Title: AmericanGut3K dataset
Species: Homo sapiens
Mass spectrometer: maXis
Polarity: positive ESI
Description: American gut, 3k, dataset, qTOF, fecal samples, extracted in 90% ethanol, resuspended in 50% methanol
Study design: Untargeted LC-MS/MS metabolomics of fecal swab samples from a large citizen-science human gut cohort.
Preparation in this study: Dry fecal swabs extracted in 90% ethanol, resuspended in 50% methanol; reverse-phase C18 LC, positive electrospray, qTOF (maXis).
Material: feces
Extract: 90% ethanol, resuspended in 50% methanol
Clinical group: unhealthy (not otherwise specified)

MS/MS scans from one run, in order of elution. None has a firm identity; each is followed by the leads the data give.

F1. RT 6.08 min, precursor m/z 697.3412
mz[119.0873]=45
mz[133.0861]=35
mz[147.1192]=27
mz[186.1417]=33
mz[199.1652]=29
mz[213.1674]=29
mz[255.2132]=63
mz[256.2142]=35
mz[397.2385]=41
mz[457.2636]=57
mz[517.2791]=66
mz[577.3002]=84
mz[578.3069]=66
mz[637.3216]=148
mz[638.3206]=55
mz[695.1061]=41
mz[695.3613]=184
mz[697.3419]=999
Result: Ion formula probably C33H54NaO14+. A better scan would help confirm this.

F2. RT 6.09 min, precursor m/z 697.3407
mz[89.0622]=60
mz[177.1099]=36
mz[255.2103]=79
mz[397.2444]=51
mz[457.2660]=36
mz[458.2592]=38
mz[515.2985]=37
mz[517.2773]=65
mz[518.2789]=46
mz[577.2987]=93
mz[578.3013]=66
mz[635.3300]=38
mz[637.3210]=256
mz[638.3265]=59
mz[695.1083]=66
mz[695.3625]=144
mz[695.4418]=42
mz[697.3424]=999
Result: Ion formula probably C33H54NaO14+. A better scan would help confirm this. Estimated probability 0.81.
Peak formulas, by exact mass: 255.2103 = C19H27+; 397.2444 = C18H37O9+; 457.2660 = C20H41O11+; 517.2773 = C27H42NaO8+; 578.3013 = C29H47NaO10+•; 635.3300 = C30H51O14+ loss of C3H3Na; 697.3424 = precursor

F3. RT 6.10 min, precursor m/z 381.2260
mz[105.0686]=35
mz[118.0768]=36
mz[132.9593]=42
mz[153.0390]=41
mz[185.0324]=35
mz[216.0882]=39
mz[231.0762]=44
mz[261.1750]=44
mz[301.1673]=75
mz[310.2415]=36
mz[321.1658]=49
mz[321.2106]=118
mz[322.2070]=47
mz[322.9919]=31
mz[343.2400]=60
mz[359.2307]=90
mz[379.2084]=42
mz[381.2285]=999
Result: No confident match or formula.

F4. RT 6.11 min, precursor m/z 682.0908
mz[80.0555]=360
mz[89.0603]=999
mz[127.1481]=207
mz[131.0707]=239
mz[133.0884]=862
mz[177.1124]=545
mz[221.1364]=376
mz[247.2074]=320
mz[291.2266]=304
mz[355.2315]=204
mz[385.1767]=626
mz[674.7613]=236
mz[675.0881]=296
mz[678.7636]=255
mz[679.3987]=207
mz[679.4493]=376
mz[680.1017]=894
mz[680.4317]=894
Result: Fragments with one fitting formula: 131.0707 C6H11O3+, 127.1481 C9H19+, 89.0603 C4H9O2+. Commonly read as 89.0603 (polyethylene glycol unit), though other structures fit.

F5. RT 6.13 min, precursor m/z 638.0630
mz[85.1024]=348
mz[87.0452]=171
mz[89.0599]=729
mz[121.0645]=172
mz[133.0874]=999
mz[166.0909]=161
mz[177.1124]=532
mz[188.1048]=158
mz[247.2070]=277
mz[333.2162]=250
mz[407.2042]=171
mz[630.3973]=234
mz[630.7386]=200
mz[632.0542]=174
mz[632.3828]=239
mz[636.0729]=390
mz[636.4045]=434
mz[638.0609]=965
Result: Fragments with one fitting formula: 89.0599 C4H9O2+. Commonly read as 89.0599 (polyethylene glycol unit), though other structures fit.

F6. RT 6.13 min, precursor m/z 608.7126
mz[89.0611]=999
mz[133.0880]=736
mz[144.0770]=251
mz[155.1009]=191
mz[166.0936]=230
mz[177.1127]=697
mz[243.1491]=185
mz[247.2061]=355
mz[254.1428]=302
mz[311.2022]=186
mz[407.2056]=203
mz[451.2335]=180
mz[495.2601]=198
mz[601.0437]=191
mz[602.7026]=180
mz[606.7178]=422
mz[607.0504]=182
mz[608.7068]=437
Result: Unknown.

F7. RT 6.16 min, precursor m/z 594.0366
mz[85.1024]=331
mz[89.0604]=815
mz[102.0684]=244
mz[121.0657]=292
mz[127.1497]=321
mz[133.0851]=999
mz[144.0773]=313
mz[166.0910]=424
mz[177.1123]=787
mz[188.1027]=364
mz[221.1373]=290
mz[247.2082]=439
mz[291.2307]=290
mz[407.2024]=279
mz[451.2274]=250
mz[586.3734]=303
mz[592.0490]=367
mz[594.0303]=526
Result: Fragments with one fitting formula: 89.0604 C4H9O2+. Commonly read as 89.0604 (polyethylene glycol unit), though other structures fit.

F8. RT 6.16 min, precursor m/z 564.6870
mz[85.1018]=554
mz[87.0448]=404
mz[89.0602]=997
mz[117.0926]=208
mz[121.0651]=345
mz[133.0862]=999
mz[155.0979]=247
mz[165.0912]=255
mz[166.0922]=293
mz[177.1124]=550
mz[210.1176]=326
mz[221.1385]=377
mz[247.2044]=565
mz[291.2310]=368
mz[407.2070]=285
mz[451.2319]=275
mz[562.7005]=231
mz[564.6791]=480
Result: Fragments with one fitting formula: 121.0651 C8H9O+, 89.0602 C4H9O2+, 87.0448 C4H7O2+, 85.1018 C6H13+. Commonly read as 89.0602 (polyethylene glycol unit), though other structures fit.
